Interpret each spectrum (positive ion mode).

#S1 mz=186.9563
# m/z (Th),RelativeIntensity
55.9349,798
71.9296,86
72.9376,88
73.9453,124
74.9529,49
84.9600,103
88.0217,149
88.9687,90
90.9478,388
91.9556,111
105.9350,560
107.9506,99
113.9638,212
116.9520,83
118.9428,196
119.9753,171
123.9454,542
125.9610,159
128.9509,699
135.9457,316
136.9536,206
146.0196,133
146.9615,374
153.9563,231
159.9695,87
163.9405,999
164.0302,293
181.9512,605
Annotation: Likely inorganic or metal-containing ion. Confidence 0.80. Retention time: 274 s.

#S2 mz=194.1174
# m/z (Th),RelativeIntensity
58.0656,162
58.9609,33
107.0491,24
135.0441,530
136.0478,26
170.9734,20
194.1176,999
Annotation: [M]+ of C11H16NO2; best candidate, uncertain: (4-carboxyphenyl)methyl-trimethylazanium, C[N+](C)(C)Cc1ccc(C(=O)O)cc1. Confidence 0.57. Retention time: 299 s.
Ranked candidates for C11H16NO2 [M]+: (4-carboxyphenyl)methyl-trimethylazanium, C[N+](C)(C)Cc1ccc(C(=O)O)cc1: 0.57 | (3-carboxyphenyl)methyl-trimethylazanium, C[N+](C)(C)Cc1cccc(C(=O)O)c1: 0.06 | something else: 0.37
Fragment ions: 194.1176 precursor | 135.0441 C8H7O2+ (C3H9N lost) | 107.0491 C7H7O+ (C4H9NO lost) | 58.0656 C3H8N+ (C8H8O2 lost)

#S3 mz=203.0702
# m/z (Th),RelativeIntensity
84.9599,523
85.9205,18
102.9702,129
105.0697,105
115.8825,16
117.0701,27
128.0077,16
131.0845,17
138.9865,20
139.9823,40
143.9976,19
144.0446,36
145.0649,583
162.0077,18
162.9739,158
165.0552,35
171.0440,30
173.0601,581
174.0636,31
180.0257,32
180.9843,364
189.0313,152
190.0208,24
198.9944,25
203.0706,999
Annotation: The ion is C12H11O3+. Retention time: 278 s.

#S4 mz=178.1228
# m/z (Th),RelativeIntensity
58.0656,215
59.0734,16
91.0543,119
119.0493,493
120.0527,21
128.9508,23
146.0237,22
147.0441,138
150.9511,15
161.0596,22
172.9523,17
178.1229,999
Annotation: C11H16NO+; most likely C11H15NO as [M+H]+. No structure assigned. This scan alone may not settle the call. Confidence 0.86. Retention time: 280 s.
Fragment ions: 178.1229 precursor | 119.0493 C8H7O+ (C3H9N lost) | 91.0543 C7H7+ (C4H9NO lost) | 58.0656 C3H8N+ (C8H8O lost)

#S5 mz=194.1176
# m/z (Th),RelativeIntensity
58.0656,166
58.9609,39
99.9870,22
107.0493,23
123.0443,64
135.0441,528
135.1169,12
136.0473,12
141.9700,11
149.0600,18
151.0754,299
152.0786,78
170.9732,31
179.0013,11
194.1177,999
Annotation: C11H16NO2+; most likely C11H15NO2 as [M+H]+. No structure assigned. Confidence 0.89. Retention time: 287 s.
Fragment ions: 194.1177 precursor | 151.0754 C9H11O2+ (C2H5N lost) | 135.0441 C8H7O2+ (C3H9N lost) | 123.0443 C7H7O2+ (C4H9N lost) | 107.0493 C7H7O+ (C4H9NO lost) | 58.0656 C3H8N+ (C8H8O2 lost)

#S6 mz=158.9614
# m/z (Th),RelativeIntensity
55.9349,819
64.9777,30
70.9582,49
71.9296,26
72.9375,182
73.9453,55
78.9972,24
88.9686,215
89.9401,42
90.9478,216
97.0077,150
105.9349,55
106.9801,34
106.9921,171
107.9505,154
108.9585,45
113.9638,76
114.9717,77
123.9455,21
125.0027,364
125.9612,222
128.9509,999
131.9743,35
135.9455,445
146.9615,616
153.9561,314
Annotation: Likely inorganic or metal-containing ion. Confidence 0.80. Retention time: 264 s.

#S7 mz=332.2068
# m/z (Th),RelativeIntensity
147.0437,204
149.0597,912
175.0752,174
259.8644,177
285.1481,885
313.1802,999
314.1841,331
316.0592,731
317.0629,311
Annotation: Best ion formula, uncertain: C16H30NO6+. This scan alone may not settle the call. Retention time: 309 s.

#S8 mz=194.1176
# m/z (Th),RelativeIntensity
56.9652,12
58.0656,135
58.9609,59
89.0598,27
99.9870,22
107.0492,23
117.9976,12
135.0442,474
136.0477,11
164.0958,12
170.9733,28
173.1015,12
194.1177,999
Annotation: [M]+ of C11H16NO2; best candidate, uncertain: (4-carboxyphenyl)methyl-trimethylazanium, C[N+](C)(C)Cc1ccc(C(=O)O)cc1. Confidence 0.55. Retention time: 310 s.
Ranked candidates for C11H16NO2 [M]+: (4-carboxyphenyl)methyl-trimethylazanium, C[N+](C)(C)Cc1ccc(C(=O)O)cc1: 0.55 | (3-carboxyphenyl)methyl-trimethylazanium, C[N+](C)(C)Cc1cccc(C(=O)O)c1: 0.06 | something else: 0.39
Fragment ions: 194.1177 precursor | 135.0442 C8H7O2+ (C3H9N lost) | 107.0492 C7H7O+ (C4H9NO lost) | 58.0656 C3H8N+ (C8H8O2 lost)

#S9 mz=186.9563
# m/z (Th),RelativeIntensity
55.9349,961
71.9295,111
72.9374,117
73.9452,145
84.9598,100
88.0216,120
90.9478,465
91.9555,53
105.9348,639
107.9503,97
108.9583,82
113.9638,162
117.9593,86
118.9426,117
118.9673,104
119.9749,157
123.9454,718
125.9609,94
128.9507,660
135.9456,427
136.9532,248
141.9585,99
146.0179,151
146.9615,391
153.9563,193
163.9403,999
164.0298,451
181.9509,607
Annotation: Likely inorganic or metal-containing ion. Confidence 0.80. Retention time: 289 s.

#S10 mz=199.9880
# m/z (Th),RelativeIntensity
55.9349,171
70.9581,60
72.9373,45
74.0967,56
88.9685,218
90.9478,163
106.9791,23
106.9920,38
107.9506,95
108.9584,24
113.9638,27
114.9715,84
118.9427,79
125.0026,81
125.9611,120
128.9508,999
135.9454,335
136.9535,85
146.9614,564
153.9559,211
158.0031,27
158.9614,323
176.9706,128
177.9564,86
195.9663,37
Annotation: Likely inorganic or metal-containing ion. Confidence 0.80. Retention time: 310 s.

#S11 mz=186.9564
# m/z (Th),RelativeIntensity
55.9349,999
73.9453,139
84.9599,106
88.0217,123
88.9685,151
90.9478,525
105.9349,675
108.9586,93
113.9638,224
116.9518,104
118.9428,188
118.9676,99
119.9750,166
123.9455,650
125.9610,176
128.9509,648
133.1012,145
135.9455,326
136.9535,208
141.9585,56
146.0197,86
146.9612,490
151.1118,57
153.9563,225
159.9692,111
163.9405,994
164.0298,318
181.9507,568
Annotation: Likely inorganic or metal-containing ion. Confidence 0.80. Retention time: 256 s.

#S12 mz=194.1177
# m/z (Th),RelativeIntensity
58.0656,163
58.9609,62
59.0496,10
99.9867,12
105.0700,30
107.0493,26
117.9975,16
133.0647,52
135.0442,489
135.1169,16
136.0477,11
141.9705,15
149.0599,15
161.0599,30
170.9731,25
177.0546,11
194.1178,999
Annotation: [M]+ of C11H16NO2; best candidate, uncertain: (4-carboxyphenyl)methyl-trimethylazanium, C[N+](C)(C)Cc1ccc(C(=O)O)cc1. Confidence 0.54. Retention time: 255 s.
Ranked candidates for C11H16NO2 [M]+: (4-carboxyphenyl)methyl-trimethylazanium, C[N+](C)(C)Cc1ccc(C(=O)O)cc1: 0.54 | (3-carboxyphenyl)methyl-trimethylazanium, C[N+](C)(C)Cc1cccc(C(=O)O)c1: 0.06 | something else: 0.40
Fragment ions: 194.1178 precursor | 135.0442 C8H7O2+ (C3H9N lost) | 133.0647 C9H9O+ (C2H7NO lost) | 107.0493 C7H7O+ (C4H9NO lost) | 105.0700 C8H9+ (C3H7NO2 lost) | 58.0656 C3H8N+ (C8H8O2 lost)

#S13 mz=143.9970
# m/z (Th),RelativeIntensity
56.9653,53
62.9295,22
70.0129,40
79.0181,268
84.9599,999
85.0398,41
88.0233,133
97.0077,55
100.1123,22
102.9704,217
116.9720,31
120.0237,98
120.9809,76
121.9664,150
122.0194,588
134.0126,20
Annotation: Likely inorganic or metal-containing ion. This scan alone may not settle the call. Confidence 0.78. Retention time: 270 s.

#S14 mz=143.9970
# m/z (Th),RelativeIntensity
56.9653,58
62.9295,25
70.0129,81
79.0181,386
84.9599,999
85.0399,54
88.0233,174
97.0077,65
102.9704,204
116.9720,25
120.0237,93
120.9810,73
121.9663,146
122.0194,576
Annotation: Likely inorganic or metal-containing ion. This scan alone may not settle the call. Confidence 0.78. Retention time: 259 s.

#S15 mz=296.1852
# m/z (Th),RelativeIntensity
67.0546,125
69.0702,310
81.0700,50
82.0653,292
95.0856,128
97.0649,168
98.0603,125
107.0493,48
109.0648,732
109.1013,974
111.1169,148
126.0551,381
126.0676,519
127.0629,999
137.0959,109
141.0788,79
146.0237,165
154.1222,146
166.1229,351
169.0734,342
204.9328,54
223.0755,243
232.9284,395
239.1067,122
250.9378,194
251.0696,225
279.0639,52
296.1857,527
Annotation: Likely inorganic or metal-containing ion. This scan alone may not settle the call. Confidence 0.78. Retention time: 310 s.

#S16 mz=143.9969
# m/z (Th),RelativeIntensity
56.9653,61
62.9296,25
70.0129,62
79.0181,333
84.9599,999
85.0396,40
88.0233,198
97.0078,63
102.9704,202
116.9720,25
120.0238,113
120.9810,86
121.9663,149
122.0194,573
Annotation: Likely inorganic or metal-containing ion. This scan alone may not settle the call. Confidence 0.78. Retention time: 234 s.

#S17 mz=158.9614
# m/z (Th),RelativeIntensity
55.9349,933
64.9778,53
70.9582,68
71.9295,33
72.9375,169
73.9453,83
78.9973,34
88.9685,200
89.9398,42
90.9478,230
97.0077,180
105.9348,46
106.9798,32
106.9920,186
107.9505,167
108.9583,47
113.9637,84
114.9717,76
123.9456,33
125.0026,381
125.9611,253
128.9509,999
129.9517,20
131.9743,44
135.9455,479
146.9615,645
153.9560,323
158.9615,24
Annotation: Likely inorganic or metal-containing ion. Confidence 0.80. Retention time: 251 s.

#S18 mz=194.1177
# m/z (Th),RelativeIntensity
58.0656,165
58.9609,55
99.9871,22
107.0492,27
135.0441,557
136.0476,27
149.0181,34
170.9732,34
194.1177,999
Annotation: [M]+ of C11H16NO2; best candidate, uncertain: (4-carboxyphenyl)methyl-trimethylazanium, C[N+](C)(C)Cc1ccc(C(=O)O)cc1. Confidence 0.56. Retention time: 321 s.
Ranked candidates for C11H16NO2 [M]+: (4-carboxyphenyl)methyl-trimethylazanium, C[N+](C)(C)Cc1ccc(C(=O)O)cc1: 0.56 | (3-carboxyphenyl)methyl-trimethylazanium, C[N+](C)(C)Cc1cccc(C(=O)O)c1: 0.06 | something else: 0.38
Fragment ions: 194.1177 precursor | 135.0441 C8H7O2+ (C3H9N lost) | 107.0492 C7H7O+ (C4H9NO lost) | 58.0656 C3H8N+ (C8H8O2 lost)

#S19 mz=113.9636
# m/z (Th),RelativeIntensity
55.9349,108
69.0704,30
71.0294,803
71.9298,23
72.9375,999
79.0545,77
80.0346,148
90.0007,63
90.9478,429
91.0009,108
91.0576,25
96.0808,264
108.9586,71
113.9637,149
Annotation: Probably not a sample metabolite as such: iron adduct ion, FeC2H4NO+. Confidence 0.97. Retention time: 295 s.

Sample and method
MS platform: Q-Exactive plus
Preparation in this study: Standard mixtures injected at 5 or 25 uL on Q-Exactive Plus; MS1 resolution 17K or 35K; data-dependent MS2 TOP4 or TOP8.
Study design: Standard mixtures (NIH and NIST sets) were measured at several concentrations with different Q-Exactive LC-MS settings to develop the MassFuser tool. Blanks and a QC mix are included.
Material: NIH standard mixture
Method: MS1 resolution 35K, TOP4
Run type: standard
Dose: concentration level 1
Study: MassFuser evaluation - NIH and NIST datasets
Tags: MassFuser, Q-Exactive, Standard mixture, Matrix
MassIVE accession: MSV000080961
